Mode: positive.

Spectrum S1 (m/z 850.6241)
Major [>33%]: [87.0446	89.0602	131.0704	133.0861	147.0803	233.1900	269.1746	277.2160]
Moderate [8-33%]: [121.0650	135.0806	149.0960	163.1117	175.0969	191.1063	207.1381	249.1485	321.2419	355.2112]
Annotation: Ion C45H88NO13+, likely [M+NH4]+ of C45H84O13; structure open. Likely class: Phenol ethers. Confidence 0.89. It comes off at 6.0 min.
Peak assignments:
- 355.2112 C19H31O6+
- 321.2419 C20H33O3+
- 277.2160 C18H29O2+
- 269.1746 C15H25O4+
- 249.1485 C15H21O3+
- 233.1900 C16H25O+
- 207.1381 C13H19O2+
- 191.1063 C12H15O2+
- 175.0969 C8H15O4+
- 163.1117 C11H15O+
- 149.0960 C10H13O+
- 147.0803 C10H11O+
- 135.0806 C9H11O+
- 131.0704 C6H11O3+
- 121.0650 C8H9O+
- 87.0446 C4H7O2+

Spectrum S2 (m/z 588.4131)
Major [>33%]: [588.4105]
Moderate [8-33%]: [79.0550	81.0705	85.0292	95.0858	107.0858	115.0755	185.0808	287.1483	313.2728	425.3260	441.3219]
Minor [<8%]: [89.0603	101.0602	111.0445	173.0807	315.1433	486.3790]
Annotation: Small ions: 111.0445 C6H7O2+, 107.0858 C8H11+, 101.0602 C5H9O2+, 95.0858 C7H11+, 89.0603 C4H9O2+, 85.0292 C4H5O2+, 81.0705 C6H9+, 79.0550 C6H7+. Commonly read as 89.0603 (polyethylene glycol unit), though other structures fit. Ranked ion formulas (unconfirmed): C31H58NO9+, score 0.16. It comes off at 6.0 min.

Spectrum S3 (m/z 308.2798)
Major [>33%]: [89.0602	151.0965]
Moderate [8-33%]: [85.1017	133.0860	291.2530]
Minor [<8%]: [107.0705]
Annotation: [M+NH4]+ of C16H34O4; a weak lead is 2-[2-(2-decoxyethoxy)ethoxy]ethanol, CCCCCCCCCCOCCOCCOCCO or something close to it. Likely class: Organooxygen compounds. Confidence 0.56. It comes off at 6.0 min.
Peak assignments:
- 291.2530 C16H35O4+ loss of NH3
- 151.0965 C6H15O4+ loss of C10H23N
- 107.0705 C4H11O3+
- 85.1017 C6H13+
Candidates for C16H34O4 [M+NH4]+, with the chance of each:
- 2-[2-(2-decoxyethoxy)ethoxy]ethanol, CCCCCCCCCCOCCOCCOCCO: 0.56
- 2-[2-[2-(8-methylnonoxy)ethoxy]ethoxy]ethanol, CC(C)CCCCCCCOCCOCCOCCO: 0.11
- not listed: 0.33

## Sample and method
Acquired on: Q Exactive
Sample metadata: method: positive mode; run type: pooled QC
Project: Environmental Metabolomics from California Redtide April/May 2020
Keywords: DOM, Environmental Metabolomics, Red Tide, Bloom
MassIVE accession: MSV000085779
